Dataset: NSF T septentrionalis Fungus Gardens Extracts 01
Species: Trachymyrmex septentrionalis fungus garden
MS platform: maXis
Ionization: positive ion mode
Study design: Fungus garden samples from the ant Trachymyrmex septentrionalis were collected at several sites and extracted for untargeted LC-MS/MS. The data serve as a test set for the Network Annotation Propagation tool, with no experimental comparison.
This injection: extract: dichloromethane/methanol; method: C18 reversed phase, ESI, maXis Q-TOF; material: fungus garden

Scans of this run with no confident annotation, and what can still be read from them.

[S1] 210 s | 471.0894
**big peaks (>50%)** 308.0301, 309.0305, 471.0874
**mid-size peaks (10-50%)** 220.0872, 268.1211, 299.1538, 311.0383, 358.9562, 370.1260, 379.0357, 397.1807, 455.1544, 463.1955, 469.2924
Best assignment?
Ion formula C21H20NaO11+; adduct and structure open. Much of the strong signal is not assigned to this ion.

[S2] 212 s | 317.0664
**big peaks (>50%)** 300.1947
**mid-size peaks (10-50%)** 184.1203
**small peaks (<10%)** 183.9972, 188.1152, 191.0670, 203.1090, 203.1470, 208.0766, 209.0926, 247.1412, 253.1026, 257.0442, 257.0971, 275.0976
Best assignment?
Ion formula probably C16H13O7+. Possibly formed in the source. Much of the strong signal is not assigned to this ion.

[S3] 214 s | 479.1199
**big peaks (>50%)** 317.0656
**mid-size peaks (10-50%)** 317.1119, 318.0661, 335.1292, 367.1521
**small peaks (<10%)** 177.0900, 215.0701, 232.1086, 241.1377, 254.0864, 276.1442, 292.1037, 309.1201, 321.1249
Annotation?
Ion formula probably C22H23O12+. This scan alone may not settle the call. (p = 0.87)

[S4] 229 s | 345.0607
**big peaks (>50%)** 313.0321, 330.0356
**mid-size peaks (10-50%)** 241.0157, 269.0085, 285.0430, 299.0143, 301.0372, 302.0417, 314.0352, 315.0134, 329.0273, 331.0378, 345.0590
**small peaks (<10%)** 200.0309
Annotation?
Ion formula probably C17H13O8+. This scan alone may not settle the call. (p = 0.87)

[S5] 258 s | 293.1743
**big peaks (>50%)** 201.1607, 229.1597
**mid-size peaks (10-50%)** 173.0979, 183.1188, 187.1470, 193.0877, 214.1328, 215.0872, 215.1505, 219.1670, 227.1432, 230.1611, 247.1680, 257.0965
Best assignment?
Precursor loses CH2O2 to 247.1680. Ion formula C17H25O4+; adduct and structure open. Much of the strong signal is not assigned to this ion.

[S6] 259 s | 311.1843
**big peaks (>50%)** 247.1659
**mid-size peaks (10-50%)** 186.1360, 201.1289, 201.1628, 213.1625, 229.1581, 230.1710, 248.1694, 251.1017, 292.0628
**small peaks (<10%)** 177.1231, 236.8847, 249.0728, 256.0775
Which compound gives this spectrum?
Ion formula probably C17H27O5+. Much of the strong signal is not assigned to this ion.

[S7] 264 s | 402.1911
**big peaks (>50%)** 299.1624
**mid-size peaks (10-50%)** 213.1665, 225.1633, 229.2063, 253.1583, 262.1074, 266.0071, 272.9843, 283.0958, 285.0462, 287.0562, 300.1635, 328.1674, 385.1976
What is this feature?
Assigned ions: 283.0958 C17H15O4+, 262.1074 C14H16NO4+, 253.1583 C18H21O+, 225.1633 C17H21+. C22H28NO6+; most likely C22H27NO6 as [M+H]+. No structure assigned. Much of the strong signal is not assigned to this ion.

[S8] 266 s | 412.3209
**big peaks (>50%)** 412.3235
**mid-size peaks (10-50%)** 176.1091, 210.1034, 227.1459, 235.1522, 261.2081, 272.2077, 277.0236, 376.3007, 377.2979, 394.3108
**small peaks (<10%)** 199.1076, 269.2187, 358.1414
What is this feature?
Precursor loses H2O to 394.3108, 2 H2O to 376.3007. Ranked ion formulas (unconfirmed): C27H42NO2+ (score 0.35, explains 24%). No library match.

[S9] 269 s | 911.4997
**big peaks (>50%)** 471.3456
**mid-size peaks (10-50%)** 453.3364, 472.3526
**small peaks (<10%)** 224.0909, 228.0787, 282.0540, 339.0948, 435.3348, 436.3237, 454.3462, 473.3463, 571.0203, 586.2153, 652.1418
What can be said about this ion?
Ion formula probably C47H75O17+. (p = 0.81).
Possible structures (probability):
- Medicago-saponin P(2), CC1OC(OC2C(OC3CCC4(C)C(CCC5(C)C4CC=C4C6CC(C)(C)CCC6(C(=O)OC6OC(CO)C(O)C(O)C6O)C(O)CC45C)C3(C)CO)OCC(O)C2O)C(O)C(O)C1O as [M+H-H2O]+ 9%
- ardisiamamilloside H, CC1OC(OC2C(OC3COC(OC4CCC5(C)C(CCC6(C)C5CCC57OCC8(CCC(C)(C=O)CC85)C(=O)CC67C)C4(C)C)C(O)C3O)OC(CO)C(O)C2O)C(O)C(O)C1O as [M+H]+ 8%
- something else 83%

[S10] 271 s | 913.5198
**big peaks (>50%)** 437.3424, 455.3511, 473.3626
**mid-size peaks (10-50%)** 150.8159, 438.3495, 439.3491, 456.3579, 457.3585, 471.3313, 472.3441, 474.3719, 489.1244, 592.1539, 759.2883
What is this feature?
Ion formula probably C47H77O17+. This scan alone may not settle the call. (p = 0.80).
Possible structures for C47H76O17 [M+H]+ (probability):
- CC1OC(OC(=O)C23CCC(C)(C)CC2C2=CCC4C5(C)CCC(OC6OC(CO)C(OC7OCC(O)C(O)C7O)C(O)C6O)C(C)(CO)C5CCC4(C)C2(C)CC3)C(O)C(O)C1O 7%
- Cyclamiretin a, CC1OC(OC2C(OC3COC(OC4CCC5(C)C(CCC6(C)C5CCC57OCC8(CCC(C)(C=O)CC85)C(O)CC67C)C4(C)C)C(O)C3O)OC(CO)C(O)C2O)C(O)C(O)C1O 5%
- something else 88%

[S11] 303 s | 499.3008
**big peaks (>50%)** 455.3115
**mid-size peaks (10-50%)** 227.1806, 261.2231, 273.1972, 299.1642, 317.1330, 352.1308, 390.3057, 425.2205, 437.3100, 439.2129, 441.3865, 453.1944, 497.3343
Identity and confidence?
Precursor loses CO2 to 455.3115. Ion formula probably C28H44NaO6+. This scan alone may not settle the call.

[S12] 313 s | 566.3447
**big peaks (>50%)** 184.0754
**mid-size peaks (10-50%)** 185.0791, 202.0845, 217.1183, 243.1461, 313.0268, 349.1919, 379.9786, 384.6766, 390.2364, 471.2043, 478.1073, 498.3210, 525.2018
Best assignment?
Ion formula probably C27H53NO9P+. This scan alone may not settle the call.

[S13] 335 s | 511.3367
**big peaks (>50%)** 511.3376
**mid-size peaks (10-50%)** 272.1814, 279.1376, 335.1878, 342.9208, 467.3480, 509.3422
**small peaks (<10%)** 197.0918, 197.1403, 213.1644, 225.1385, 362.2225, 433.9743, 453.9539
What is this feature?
Precursor loses CO2 to 467.3480. Ion formula probably C30H48NaO5+. This scan alone may not settle the call.

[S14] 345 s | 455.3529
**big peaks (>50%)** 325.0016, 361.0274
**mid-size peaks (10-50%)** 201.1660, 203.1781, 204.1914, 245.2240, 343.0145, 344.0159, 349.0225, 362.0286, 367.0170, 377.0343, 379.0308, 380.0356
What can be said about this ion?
Ion formula probably C30H47O3+. This scan alone may not settle the call. Much of the strong signal is not assigned to this ion.

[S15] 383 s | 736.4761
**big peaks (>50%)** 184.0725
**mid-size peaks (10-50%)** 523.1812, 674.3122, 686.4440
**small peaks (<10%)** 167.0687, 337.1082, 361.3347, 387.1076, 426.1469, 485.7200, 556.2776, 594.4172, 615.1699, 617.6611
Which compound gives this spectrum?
Ranked ion formulas (unconfirmed): C44H66NO8+ (score 0.16, explains 52%). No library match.
